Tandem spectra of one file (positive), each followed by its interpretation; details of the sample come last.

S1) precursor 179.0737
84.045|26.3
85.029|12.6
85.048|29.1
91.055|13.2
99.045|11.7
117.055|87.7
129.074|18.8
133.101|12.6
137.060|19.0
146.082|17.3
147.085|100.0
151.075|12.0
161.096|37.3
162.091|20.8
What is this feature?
Composition C7H15O3S+; not identified further. This scan alone may not settle the call. Retention 0.6 min.

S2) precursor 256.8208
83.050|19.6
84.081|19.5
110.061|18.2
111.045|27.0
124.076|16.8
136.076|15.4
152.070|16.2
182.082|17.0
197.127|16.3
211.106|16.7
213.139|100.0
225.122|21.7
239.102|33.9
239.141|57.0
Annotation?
Likely inorganic or metal-containing ion. This scan alone may not settle the call. Retention 0.6 min.

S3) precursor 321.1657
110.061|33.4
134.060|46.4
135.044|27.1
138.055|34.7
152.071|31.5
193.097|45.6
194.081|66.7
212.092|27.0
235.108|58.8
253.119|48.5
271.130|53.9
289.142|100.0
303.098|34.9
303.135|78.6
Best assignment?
Best ion formula, uncertain: C13H25N2O7+. The call may need more than this one scan. Retention 0.6 min.
Annotated peaks: 110.061 C6H8NO+; 134.060 C8H8NO+ loss of C5H17NO6; 135.044 C8H7O2+ loss of C5H18N2O5; 138.055 C7H8NO2+ loss of C6H17NO5; 152.071 C8H10NO2+ loss of C5H15NO5; 193.097 C10H13N2O2+ loss of C3H12O5; 194.081 C10H12NO3+ loss of C3H13NO4; 212.092 C10H14NO4+ loss of C3H11NO3; 235.108 C12H15N2O3+ loss of CH10O4; 253.119 C12H17N2O4+ loss of CH8O3; 271.130 C12H19N2O5+ loss of CH6O2

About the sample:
Source given for the study: environmental samples
MS platform: Q Exactive
Study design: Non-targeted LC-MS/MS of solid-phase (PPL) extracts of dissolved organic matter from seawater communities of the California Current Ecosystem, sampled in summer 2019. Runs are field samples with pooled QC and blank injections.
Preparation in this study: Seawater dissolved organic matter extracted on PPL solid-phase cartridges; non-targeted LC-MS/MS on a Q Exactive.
Extract: PPL solid-phase extraction
Material: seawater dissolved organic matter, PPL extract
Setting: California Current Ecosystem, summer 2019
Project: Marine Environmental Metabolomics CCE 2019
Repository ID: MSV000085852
